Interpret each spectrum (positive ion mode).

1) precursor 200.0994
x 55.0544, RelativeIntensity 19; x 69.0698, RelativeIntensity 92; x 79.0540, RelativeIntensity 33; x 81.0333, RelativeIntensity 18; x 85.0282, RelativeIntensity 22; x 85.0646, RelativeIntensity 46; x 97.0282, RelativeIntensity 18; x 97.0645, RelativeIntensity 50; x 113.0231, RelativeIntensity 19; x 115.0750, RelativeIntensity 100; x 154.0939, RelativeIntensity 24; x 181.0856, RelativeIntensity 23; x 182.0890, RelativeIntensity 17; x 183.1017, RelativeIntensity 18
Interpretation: C10H15O4+; most likely C10H14O4 as [M+H]+. No structure assigned. What was isolated is the M+1 isotope of that ion. Estimated probability 0.89. tR 156 s.

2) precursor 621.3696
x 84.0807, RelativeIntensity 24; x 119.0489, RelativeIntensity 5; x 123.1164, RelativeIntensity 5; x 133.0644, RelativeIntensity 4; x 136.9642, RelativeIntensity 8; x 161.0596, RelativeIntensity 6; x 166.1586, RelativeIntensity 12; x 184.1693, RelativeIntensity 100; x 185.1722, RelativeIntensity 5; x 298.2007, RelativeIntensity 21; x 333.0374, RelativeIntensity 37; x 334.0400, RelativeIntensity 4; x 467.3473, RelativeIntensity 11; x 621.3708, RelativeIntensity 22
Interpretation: Low-mass fragments fit 166.1586 C11H20N+, 84.0807 C5H10N+. Commonly read as 84.0807 (lysine or pipecolate immonium), though other structures fit. No confident formula. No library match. tR 171 s.

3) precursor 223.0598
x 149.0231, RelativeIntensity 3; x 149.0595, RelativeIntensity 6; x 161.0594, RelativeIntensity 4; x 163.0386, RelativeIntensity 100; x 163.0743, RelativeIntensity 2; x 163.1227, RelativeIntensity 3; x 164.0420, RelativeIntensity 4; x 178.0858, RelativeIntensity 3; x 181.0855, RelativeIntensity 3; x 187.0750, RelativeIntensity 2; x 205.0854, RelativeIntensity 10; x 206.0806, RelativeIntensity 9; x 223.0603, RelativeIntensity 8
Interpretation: C11H11O5+; most likely C11H10O5 as [M+H]+. No structure assigned. Estimated probability 0.82. tR 164 s.
Peak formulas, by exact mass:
- 149.0595 C9H9O2+
- 163.0386 C9H7O3+
- 223.0603 precursor
Chance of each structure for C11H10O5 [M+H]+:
- 2-(5-methoxy-3-oxo-1H-2-benzofuran-1-yl)acetic acid, COc1ccc2c(c1)C(=O)OC2CC(=O)O, p=6%
- 2-(7-hydroxy-2-oxo-3,4-dihydrochromen-4-yl)acetic acid, O=C(O)CC1CC(=O)Oc2cc(O)ccc21, p=5%
- something else, p=89%

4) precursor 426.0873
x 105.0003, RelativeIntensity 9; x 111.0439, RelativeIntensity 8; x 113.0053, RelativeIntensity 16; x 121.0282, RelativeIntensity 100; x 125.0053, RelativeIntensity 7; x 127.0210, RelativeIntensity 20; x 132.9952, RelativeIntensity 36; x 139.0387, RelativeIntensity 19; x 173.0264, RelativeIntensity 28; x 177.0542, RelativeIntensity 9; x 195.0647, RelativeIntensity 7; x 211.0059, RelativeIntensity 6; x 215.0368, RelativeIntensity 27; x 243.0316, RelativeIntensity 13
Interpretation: C15H24NO9S2+; most likely C15H20O9S2 as [M+NH4]+. No structure assigned. Estimated probability 0.81. tR 171 s.
Peak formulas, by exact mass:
- 105.0003 C3H5O2S+
- 111.0439 C6H7O2+
- 113.0053 C5H5OS+
- 121.0282 C7H5O2+
- 125.0053 C6H5OS+
- 127.0210 C6H7OS+
- 132.9952 C4H5O3S+
- 139.0387 C7H7O3+
- 173.0264 C7H9O3S+
- 177.0542 C10H9O3+
- 195.0647 C10H11O4+
- 211.0059 C9H7O4S+
- 215.0368 C9H11O4S+
- 243.0316 C10H11O5S+

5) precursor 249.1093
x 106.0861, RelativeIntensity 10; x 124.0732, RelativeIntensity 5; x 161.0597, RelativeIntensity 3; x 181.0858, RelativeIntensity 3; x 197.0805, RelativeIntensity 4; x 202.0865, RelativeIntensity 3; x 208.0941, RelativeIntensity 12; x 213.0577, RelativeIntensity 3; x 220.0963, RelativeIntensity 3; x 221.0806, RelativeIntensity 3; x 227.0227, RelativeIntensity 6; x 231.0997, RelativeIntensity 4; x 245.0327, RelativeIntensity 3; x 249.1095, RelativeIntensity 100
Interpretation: The ion is C12H18NaO4+. This ion alone may not settle the call. tR 162 s.

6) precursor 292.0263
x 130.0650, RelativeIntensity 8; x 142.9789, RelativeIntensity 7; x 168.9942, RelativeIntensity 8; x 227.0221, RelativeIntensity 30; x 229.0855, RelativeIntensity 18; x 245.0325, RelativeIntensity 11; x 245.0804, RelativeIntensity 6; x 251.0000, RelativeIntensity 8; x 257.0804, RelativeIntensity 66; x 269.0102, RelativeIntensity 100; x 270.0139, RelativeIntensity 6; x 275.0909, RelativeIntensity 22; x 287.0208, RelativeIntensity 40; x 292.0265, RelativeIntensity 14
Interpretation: Low-mass fragments fit 130.0650 C9H8N+. No confident formula. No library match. tR 159 s.

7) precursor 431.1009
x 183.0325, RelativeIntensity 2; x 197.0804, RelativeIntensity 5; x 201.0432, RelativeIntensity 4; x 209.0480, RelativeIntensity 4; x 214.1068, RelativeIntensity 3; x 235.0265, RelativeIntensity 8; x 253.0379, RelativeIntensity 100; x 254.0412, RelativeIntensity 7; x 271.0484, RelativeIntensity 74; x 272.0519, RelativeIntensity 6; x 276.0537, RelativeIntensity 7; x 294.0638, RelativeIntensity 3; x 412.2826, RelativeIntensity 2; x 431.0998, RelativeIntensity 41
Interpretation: Candidate ion formulas, none certain: C19H19N4O6S+ (94% of fragment height). If right, neutral C19H18N4O6S, [M+H]+. Assuming C19H19N4O6S+: assigned ions: 276.0537 C10H14NO6S+, 271.0484 C9H11N4O4S+, 253.0379 C9H9N4O3S+, 235.0265 C8H11O6S+, 197.0804 C10H13O4+. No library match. tR 159 s.

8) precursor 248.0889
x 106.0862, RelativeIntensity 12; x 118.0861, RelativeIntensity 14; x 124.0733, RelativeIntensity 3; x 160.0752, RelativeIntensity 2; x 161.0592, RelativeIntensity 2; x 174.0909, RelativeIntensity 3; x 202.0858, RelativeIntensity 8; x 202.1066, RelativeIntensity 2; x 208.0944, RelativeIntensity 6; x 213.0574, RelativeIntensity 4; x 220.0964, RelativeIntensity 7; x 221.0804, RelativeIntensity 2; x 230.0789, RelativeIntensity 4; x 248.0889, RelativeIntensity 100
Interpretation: C11H15NNaO4+; most likely C11H15NO4 as [M+Na]+. No structure assigned. Estimated probability 0.72. tR 163 s.
Peak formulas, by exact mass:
- 106.0862 C4H12NO2+
- 118.0861 C5H12NO2+
- 124.0733 C5H11NNaO+
- 160.0752 C10H10NO+
- 161.0592 C10H9O2+
- 174.0909 C11H12NO+
- 230.0789 C11H13NNaO3+
- 248.0889 precursor

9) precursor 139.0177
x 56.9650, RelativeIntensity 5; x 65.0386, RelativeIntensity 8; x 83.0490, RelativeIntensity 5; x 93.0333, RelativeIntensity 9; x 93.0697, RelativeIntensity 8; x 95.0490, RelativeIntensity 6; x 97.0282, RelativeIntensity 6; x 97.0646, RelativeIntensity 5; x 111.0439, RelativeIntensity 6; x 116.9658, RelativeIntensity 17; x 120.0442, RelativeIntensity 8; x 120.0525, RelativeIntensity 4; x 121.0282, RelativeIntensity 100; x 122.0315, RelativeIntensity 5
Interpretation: Low-mass fragments fit 65.0386 C5H5+. No confident formula. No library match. tR 168 s.

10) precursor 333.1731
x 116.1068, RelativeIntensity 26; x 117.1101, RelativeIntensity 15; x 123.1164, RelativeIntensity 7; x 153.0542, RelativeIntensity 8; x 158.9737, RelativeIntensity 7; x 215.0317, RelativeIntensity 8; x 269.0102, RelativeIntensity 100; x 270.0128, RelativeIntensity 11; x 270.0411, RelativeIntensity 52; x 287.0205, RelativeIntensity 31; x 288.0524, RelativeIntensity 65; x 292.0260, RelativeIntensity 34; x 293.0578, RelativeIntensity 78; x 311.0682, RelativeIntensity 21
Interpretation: Low-mass fragments fit 123.1164 C9H15+, 116.1068 C6H14NO+. No confident formula. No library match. tR 165 s.

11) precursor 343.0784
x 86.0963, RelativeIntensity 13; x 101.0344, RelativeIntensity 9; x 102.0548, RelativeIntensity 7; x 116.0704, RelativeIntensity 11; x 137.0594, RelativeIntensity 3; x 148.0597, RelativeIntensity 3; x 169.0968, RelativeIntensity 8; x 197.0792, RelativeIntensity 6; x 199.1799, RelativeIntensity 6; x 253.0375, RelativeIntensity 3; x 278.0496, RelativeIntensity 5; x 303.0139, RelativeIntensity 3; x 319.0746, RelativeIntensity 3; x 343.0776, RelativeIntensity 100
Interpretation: Low-mass fragments fit 169.0968 C8H13N2O2+, 116.0704 C5H10NO2+, 102.0548 C4H8NO2+, 101.0344 C3H5N2O2+, 86.0963 C5H12N+. Commonly read as 86.0963 (leucine or isoleucine immonium), though other structures fit. No confident formula. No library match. tR 163 s.

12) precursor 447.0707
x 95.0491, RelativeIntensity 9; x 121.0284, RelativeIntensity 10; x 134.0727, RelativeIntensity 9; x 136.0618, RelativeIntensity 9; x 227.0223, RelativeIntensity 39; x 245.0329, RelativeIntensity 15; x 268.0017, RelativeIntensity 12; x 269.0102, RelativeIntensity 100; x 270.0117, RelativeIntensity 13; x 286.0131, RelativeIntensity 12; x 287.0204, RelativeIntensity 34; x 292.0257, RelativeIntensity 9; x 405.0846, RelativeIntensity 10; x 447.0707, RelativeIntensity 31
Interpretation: Low-mass fragments fit 136.0618 C5H6N5+, 95.0491 C6H7O+. No confident formula. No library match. tR 162 s.

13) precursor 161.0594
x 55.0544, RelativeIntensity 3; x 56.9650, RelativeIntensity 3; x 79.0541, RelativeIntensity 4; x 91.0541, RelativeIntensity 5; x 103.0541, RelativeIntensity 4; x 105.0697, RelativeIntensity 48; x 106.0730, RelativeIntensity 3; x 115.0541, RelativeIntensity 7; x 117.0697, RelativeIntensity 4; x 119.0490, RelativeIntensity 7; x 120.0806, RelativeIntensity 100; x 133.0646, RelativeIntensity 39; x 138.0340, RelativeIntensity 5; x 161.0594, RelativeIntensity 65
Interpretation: Mass differences fit CO to 133.0646. Low-mass fragments fit 115.0541 C9H7+, 105.0697 C8H9+. No confident formula. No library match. tR 170 s.

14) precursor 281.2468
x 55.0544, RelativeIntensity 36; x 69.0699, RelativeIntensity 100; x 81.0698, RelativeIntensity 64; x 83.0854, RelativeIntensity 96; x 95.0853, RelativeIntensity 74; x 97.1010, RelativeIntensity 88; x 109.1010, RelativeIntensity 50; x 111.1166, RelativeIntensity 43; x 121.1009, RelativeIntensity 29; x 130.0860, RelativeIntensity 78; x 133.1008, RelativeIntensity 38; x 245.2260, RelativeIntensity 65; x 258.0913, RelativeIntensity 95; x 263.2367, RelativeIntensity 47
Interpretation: Mass differences fit H2O to 263.2367, 2 H2O to 245.2260. Low-mass fragments fit 121.1009 C9H13+, 111.1166 C8H15+, 109.1010 C8H13+, 97.1010 C7H13+, 95.0853 C7H11+, 83.0854 C6H11+, 81.0698 C6H9+, 69.0699 C5H9+, 55.0544 C4H7+. No confident formula. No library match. tR 168 s.

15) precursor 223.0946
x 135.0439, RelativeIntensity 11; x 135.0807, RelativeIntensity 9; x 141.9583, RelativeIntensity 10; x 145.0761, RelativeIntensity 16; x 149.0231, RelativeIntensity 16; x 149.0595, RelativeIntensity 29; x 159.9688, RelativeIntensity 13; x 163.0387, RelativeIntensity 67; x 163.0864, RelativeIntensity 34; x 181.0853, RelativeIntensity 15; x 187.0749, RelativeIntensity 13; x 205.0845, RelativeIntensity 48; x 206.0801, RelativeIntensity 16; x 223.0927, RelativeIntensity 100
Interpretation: Tentative composition C10H16NaO4+. A better scan would help confirm this. tR 169 s.

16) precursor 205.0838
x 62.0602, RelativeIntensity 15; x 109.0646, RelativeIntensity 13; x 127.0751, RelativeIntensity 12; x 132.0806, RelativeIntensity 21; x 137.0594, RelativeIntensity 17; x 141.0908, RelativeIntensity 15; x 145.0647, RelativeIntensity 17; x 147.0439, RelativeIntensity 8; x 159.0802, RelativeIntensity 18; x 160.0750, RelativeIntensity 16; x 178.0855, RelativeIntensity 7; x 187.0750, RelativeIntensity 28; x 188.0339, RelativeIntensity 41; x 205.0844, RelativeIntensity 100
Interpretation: Tentative composition C10H14NaO3+. A better scan would help confirm this. tR 158 s.

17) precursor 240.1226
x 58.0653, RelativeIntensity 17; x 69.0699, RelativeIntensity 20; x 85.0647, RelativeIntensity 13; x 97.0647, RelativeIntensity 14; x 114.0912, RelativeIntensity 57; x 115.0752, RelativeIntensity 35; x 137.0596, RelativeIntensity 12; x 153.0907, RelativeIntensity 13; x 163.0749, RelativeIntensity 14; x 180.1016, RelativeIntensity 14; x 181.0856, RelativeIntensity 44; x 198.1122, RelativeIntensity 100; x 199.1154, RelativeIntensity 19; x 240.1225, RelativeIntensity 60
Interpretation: C12H18NO4+; most likely C12H17NO4 as [M+H]+. No structure assigned. Estimated probability 0.75. tR 157 s.
Peak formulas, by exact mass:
- 58.0653 C3H8N+
- 69.0699 C5H9+
- 85.0647 C5H9O+
- 97.0647 C6H9O+
- 114.0912 C6H12NO+
- 115.0752 C6H11O2+
- 137.0596 C8H9O2+
- 153.0907 C9H13O2+
- 163.0749 C10H11O2+
- 180.1016 C10H14NO2+
- 181.0856 C10H13O3+
- 198.1122 C10H16NO3+
- 240.1225 precursor

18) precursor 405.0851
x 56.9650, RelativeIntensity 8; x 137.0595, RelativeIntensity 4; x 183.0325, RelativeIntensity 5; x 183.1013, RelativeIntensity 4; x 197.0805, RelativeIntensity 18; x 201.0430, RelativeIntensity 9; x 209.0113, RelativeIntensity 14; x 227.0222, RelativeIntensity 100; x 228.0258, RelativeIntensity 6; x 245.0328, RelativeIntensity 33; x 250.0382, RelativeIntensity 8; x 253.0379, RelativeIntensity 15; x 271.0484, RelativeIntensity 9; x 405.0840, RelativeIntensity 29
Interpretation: Candidate ion formulas, none certain: C17H17N4O6S+ (88% of fragment height). If right, neutral C17H16N4O6S, [M+H]+. Assuming C17H17N4O6S+: main product ions: 271.0484 C9H11N4O4S+, 253.0379 C9H9N4O3S+, 250.0382 C8H12NO6S+, 245.0328 C7H9N4O4S+, 227.0222 C7H7N4O3S+, 209.0113 C6H9O6S+, 197.0805 C10H13O4+, 137.0595 C8H9O2+. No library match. tR 158 s.

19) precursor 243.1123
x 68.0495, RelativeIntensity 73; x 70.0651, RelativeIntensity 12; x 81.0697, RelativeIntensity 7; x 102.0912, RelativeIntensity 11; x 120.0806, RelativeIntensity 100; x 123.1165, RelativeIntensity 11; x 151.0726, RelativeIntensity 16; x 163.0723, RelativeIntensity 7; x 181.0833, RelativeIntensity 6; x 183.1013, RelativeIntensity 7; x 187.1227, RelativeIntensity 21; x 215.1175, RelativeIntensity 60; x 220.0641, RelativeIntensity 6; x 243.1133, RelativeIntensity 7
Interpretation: C14H15N2O2+; most likely C14H14N2O2 as [M+H]+. No structure assigned. Likely class: Carboxylic acids and derivatives. Estimated probability 0.89. tR 169 s.
Peak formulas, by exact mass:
- 68.0495 C4H6N+
- 70.0651 C4H8N+
- 81.0697 C6H9+
- 120.0806 C8H10N+
- 187.1227 C12H15N2+
- 215.1175 C13H15N2O+
- 243.1133 precursor

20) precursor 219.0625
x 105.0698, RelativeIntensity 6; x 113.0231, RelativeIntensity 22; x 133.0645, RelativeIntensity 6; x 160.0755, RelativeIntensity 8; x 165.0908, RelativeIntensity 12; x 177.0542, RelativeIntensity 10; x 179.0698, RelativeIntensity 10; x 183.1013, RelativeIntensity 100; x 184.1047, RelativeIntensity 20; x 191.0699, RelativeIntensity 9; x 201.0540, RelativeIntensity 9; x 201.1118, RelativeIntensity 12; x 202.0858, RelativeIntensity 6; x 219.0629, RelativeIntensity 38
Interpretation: C10H12NaO4+; most likely C10H12O4 as [M+Na]+. No structure assigned. Some main peaks are unassigned, so the spectrum may be mixed. tR 159 s.

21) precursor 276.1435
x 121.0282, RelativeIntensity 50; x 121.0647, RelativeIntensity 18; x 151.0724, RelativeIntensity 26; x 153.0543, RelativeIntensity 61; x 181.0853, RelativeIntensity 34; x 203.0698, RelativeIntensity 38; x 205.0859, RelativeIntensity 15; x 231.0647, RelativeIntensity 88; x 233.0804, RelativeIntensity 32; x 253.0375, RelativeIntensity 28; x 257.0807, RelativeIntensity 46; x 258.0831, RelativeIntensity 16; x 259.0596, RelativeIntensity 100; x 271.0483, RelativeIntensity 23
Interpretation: C12H22NO6+; most likely C12H18O6 as [M+NH4]+. No structure assigned. Some main peaks are unassigned, so the spectrum may be mixed. tR 169 s.

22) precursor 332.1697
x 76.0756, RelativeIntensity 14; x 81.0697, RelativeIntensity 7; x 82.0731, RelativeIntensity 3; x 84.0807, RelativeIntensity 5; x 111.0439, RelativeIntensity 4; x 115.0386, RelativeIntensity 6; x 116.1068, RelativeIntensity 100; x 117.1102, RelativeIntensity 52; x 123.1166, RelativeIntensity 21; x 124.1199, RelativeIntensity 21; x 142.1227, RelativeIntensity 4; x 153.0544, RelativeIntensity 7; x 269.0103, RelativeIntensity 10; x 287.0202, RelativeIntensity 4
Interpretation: Low-mass fragments fit 153.0544 C8H9O3+, 123.1166 C9H15+, 116.1068 C6H14NO+, 115.0386 C5H7O3+, 84.0807 C5H10N+, 81.0697 C6H9+, 76.0756 C3H10NO+. No confident formula. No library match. tR 168 s.

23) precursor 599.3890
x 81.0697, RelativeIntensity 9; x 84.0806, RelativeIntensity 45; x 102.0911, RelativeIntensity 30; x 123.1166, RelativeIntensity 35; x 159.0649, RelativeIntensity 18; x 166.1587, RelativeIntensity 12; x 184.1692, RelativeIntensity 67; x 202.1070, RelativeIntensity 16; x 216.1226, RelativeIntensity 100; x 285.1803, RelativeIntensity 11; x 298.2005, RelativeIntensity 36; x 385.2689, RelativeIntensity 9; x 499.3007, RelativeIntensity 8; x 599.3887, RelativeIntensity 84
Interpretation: Tentative composition C31H55N2O9+. Estimated probability 0.67. tR 171 s.
Peak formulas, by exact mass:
- 81.0697 C6H9+
- 84.0806 C5H10N+
- 102.0911 C5H12NO+
- 123.1166 C9H15+
- 159.0649 C7H11O4+
- 166.1587 C11H20N+
- 184.1692 C11H22NO+
- 202.1070 C9H16NO4+
- 216.1226 C10H18NO4+
- 285.1803 C14H25N2O4+
- 298.2005 C16H28NO4+
- 385.2689 C20H37N2O5+
- 499.3007 C25H43N2O8+
- 599.3887 precursor

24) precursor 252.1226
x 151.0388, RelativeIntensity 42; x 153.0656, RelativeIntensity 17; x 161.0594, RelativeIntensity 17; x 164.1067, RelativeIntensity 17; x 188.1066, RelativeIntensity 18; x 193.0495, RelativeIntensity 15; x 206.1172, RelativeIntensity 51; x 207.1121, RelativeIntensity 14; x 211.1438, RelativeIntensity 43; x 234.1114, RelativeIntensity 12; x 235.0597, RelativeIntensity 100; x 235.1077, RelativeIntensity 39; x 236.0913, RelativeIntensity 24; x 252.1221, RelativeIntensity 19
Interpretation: C13H18NO4+; most likely C13H17NO4 as [M+H]+. No structure assigned. tR 167 s.

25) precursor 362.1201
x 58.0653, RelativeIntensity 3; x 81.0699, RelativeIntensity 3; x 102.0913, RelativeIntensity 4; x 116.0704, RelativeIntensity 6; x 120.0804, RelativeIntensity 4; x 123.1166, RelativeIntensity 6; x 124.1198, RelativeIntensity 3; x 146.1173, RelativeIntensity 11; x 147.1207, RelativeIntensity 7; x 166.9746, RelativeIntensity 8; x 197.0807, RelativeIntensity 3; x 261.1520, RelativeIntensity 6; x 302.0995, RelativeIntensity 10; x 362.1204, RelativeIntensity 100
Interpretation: Tentative composition C16H21NNaO7+. This ion alone may not settle the call. Estimated probability 0.75. tR 159 s.
Peak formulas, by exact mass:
- 58.0653 C3H8N+
- 81.0699 C6H9+
- 102.0913 C5H12NO+
- 116.0704 C5H10NO2+
- 120.0804 C8H10N+
- 123.1166 C9H15+
- 146.1173 C7H16NO2+
- 197.0807 C10H13O4+
- 302.0995 C14H17NNaO5+
- 362.1204 precursor

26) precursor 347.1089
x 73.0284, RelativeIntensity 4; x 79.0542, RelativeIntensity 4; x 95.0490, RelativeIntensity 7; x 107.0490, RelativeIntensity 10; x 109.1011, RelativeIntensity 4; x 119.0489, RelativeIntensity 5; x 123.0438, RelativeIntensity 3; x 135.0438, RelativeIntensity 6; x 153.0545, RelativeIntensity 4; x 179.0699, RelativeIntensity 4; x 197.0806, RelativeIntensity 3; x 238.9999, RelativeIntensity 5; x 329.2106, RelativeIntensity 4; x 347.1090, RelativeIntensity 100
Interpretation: Tentative composition C16H20NaO7+. Estimated probability 0.63. tR 164 s.
Peak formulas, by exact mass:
- 73.0284 C3H5O2+
- 79.0542 C6H7+
- 95.0490 C6H7O+
- 107.0490 C7H7O+
- 109.1011 C8H13+
- 119.0489 C8H7O+
- 123.0438 C7H7O2+
- 135.0438 C8H7O2+
- 153.0545 C8H9O3+
- 179.0699 C10H11O3+
- 197.0806 C10H13O4+
- 347.1090 precursor

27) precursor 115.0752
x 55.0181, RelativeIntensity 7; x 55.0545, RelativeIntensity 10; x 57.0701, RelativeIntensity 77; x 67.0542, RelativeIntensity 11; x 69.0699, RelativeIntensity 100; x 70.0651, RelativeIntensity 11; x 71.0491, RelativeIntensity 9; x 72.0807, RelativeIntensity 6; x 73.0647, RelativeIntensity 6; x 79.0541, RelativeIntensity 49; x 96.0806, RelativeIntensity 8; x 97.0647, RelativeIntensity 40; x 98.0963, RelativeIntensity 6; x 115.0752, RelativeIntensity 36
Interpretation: Mass differences fit H2O to 97.0647, 2 H2O to 79.0541, CH2O2 to 69.0699. Low-mass fragments fit 97.0647 C6H9O+, 73.0647 C4H9O+, 71.0491 C4H7O+, 70.0651 C4H8N+, 69.0699 C5H9+, 67.0542 C5H7+, 57.0701 C4H9+, 55.0545 C4H7+, 55.0181 C3H3O+. No confident formula. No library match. tR 162 s.

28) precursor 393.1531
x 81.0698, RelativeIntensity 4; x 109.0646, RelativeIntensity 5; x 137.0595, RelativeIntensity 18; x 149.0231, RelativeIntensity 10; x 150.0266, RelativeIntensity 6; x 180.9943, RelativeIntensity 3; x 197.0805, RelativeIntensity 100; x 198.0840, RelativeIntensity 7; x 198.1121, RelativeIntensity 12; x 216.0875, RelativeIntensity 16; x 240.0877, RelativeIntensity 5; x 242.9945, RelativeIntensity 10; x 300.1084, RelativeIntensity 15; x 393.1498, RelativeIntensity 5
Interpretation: Tentative composition C20H25O8+. Estimated probability 0.86. tR 157 s.
Peak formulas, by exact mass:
- 109.0646 C7H9O+
- 137.0595 C8H9O2+
- 149.0231 C8H5O3+
- 197.0805 C10H13O4+
- 393.1498 precursor

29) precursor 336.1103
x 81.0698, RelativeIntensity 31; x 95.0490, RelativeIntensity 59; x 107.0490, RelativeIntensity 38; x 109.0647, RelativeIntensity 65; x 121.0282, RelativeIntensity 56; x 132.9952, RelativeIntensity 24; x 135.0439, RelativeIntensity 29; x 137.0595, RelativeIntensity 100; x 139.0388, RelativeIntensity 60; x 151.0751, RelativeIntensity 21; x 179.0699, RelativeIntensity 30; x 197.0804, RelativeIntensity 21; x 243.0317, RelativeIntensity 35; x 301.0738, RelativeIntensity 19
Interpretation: Likely calcium adduct ion: CaC15H22NO5+. Estimated probability 0.53. tR 157 s.

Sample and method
Species: Alternaria
MS platform: Q Exactive
Run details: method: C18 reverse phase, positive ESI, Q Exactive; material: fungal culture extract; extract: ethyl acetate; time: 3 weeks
Dataset: Chemical and Genetic Fungal Diversity
Tags: LCMS, ALTERNARIA
Accession: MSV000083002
